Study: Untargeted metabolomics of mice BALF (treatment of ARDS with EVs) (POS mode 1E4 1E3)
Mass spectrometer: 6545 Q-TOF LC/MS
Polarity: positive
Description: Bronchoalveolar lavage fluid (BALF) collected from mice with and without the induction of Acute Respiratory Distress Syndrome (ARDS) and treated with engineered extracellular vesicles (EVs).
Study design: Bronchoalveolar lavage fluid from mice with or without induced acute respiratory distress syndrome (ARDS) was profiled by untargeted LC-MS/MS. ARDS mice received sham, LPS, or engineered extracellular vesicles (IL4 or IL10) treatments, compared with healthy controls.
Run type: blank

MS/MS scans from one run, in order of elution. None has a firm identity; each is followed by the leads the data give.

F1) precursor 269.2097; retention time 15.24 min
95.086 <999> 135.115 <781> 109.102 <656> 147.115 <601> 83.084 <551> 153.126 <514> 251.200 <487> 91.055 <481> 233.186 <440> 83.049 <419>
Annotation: Tentative composition C16H29O3+. A better scan would help confirm this.
Peak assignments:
83.049 C5H7O+ loss of C11H22O2
83.084 C6H11+ loss of C10H18O3
91.055 C7H7+ loss of C9H22O3
95.086 C7H11+ loss of C9H18O3
109.102 C8H13+ loss of C8H16O3
153.126 C10H17O+ loss of C6H12O2
251.200 C16H27O2+ loss of H2O

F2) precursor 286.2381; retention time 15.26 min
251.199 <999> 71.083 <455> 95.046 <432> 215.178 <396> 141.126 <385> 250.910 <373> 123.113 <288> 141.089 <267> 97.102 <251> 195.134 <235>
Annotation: Tentative composition C16H32NO3+. Some main peaks are unassigned, so the spectrum may be mixed.

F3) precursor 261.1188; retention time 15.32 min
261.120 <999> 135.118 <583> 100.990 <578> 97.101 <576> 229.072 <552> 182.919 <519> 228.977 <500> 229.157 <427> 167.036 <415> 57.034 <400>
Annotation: Not annotated.

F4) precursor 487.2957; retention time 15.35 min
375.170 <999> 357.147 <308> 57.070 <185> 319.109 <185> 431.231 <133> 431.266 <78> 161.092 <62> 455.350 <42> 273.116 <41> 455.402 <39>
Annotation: Neutral losses: C4H8 to 431.231.

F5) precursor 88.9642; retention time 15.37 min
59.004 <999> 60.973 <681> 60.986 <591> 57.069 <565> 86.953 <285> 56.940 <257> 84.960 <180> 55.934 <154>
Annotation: Likely inorganic or metal-containing ion.

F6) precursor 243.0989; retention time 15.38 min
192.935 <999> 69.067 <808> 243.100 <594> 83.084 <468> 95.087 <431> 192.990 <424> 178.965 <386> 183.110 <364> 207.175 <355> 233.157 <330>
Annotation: Tentative composition C13H16NaO3+. This ion alone may not settle the call. Some main peaks are unassigned, so the spectrum may be mixed.

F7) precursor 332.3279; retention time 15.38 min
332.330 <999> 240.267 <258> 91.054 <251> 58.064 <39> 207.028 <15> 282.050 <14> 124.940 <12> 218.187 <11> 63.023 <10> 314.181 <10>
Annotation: [M]+ of C23H42N; a weak lead is Benzyl-dimethyl-tetradecylammonium, CCCCCCCCCCCCCC[N+](C)(C)Cc1ccccc1 or something close to it. Class: Benzene and substituted derivatives.
Peak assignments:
58.064 C3H8N+
63.023 C5H3+
91.054 C7H7+
240.267 C16H34N+ loss of C7H8
332.330 C23H42N+ precursor
Chance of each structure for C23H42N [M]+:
Benzyl-dimethyl-tetradecylammonium, CCCCCCCCCCCCCC[N+](C)(C)Cc1ccccc1 70%
not listed 30%

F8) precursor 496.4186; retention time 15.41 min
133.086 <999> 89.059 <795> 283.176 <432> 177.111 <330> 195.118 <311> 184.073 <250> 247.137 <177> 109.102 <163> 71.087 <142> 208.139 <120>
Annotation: Unassigned.

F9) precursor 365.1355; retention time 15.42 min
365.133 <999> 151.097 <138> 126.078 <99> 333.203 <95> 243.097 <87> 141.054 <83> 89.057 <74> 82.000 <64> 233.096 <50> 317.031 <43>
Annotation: The ion is C20H22NaO5+. This ion alone may not settle the call.

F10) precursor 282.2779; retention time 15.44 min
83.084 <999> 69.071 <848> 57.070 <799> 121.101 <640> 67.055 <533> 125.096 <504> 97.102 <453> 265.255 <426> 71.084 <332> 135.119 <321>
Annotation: Tentative composition C18H36NO+.
Peak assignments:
57.070 C4H9+
67.055 C5H7+
69.071 C5H9+
83.084 C6H11+ loss of C12H25NO
97.102 C7H13+ loss of C11H23NO
121.101 C9H13+ loss of C9H23NO
125.096 C8H13O+ loss of C10H23N
265.255 C18H33O+ loss of NH3

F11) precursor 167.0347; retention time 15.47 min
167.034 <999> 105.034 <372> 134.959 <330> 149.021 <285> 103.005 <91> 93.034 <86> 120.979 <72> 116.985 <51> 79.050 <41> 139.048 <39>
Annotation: Likely formula C8H6O4 ([M+H]+, ion C8H7O4+).

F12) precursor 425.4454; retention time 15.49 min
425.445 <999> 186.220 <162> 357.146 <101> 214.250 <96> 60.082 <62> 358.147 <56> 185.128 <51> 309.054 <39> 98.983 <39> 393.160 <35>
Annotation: Unassigned.

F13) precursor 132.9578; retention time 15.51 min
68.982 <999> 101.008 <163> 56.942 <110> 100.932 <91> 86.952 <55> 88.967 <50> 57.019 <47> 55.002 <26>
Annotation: Likely inorganic or metal-containing ion.

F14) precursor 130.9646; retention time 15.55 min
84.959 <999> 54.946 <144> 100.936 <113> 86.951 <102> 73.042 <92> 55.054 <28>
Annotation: Likely inorganic or metal-containing ion.

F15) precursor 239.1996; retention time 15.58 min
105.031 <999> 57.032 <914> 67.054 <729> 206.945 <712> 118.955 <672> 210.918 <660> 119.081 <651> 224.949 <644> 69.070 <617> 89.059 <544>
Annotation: Unknown.

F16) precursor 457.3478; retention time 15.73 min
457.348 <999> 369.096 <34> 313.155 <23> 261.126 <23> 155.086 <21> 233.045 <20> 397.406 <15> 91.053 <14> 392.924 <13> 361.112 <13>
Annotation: Tentative composition C24H50NaO6+. This ion alone may not settle the call.

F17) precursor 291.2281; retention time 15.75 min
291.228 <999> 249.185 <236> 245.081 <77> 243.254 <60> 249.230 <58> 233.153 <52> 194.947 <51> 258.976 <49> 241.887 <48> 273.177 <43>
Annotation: The ion is C17H32NaO2+. This ion alone may not settle the call.

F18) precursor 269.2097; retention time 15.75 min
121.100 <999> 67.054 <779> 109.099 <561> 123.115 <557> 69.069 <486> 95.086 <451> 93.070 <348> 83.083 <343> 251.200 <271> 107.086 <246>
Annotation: Tentative composition C16H29O3+.
Peak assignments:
67.054 C5H7+
69.069 C5H9+
93.070 C7H9+ loss of C9H20O3
95.086 C7H11+ loss of C9H18O3
107.086 C8H11+ loss of C8H18O3
121.100 C9H13+ loss of C7H16O3
251.200 C16H27O2+ loss of H2O

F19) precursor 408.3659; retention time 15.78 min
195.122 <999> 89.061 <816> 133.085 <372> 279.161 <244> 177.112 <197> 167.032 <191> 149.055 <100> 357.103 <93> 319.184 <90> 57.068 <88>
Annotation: Not annotated.

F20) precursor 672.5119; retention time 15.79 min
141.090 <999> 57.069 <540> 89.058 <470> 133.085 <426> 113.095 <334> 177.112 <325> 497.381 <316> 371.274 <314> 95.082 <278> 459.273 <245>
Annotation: No annotation.

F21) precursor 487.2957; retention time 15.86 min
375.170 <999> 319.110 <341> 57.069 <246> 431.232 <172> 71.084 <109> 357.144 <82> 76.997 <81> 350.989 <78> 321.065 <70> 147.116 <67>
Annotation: Neutral losses: C4H8 to 431.232.

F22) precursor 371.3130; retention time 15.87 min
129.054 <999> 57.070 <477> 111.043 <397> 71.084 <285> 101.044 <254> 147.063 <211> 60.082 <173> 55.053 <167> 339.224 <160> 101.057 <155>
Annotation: Tentative composition C22H43O4+. A better scan would help confirm this.

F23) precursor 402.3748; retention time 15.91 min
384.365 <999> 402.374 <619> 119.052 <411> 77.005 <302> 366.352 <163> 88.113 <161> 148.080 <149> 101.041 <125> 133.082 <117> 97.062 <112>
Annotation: Tentative composition C25H49NNaO+. This ion alone may not settle the call.

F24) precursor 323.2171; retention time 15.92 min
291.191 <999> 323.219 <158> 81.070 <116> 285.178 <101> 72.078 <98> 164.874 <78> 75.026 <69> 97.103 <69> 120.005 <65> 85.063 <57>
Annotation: Neutral losses: CH4O to 291.191.

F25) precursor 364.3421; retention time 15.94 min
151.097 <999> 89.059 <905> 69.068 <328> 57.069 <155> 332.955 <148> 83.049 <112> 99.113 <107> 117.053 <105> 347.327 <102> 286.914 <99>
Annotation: Unassigned.

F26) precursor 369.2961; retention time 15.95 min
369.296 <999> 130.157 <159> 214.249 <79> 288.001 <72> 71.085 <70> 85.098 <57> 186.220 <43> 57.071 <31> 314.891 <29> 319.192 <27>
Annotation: Unassigned.

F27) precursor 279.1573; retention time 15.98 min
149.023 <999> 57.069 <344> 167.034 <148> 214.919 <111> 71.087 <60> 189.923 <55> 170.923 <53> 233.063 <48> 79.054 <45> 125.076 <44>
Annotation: [M+H]+ of C16H22O4; a weak lead is MEHP, CCCCC(CC)COC(=O)c1ccccc1C(=O)O or something close to it.
Peak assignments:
57.069 C4H9+
71.087 C5H11+
79.054 C6H7+
149.023 C8H5O3+ loss of C8H18O
167.034 C8H7O4+ loss of C8H16
Chance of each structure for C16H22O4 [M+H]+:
MEHP, CCCCC(CC)COC(=O)c1ccccc1C(=O)O 32%
Octyl hydrogen phthalate, CCCCCCCCOC(=O)c1ccccc1C(=O)O 4%
not listed 64%

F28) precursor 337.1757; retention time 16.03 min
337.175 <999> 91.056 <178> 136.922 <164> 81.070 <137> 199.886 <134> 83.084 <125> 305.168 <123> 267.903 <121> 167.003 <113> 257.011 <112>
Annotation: Tentative composition C20H26NaO3+. This ion alone may not settle the call.

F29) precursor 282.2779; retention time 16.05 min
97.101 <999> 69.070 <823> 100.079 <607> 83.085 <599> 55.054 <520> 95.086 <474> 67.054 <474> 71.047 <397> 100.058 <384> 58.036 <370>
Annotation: Tentative composition C18H36NO+.
Peak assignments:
55.054 C4H7+
67.054 C5H7+
69.070 C5H9+
83.085 C6H11+ loss of C12H25NO
95.086 C7H11+ loss of C11H25NO
97.101 C7H13+ loss of C11H23NO

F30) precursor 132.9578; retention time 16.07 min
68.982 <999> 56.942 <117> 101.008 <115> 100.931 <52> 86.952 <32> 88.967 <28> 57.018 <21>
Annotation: Likely inorganic or metal-containing ion.

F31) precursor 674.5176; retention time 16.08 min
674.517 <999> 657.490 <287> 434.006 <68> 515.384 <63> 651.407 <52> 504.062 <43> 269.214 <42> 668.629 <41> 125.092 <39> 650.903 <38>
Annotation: Neutral losses: NH3 to 657.490. Formula candidates: C44H68NO4+ (score 0.25, explains 40%); C37H72NO9+ (score 0.24, explains 40%); C37H73NO7P+ (score 0.22, explains 44%).

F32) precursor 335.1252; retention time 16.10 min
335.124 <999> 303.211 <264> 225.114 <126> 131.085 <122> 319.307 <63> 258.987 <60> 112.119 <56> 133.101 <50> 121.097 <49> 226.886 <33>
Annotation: The ion is C19H20NaO4+. This ion alone may not settle the call.

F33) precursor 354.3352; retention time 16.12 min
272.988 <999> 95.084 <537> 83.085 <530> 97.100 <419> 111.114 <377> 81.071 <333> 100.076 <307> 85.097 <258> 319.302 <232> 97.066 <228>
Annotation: Tentative composition C22H44NO2+. Some main peaks are unassigned, so the spectrum may be mixed.

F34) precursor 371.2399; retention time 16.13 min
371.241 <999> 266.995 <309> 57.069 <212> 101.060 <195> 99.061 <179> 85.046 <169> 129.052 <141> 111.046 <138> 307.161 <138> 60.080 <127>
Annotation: Unassigned.
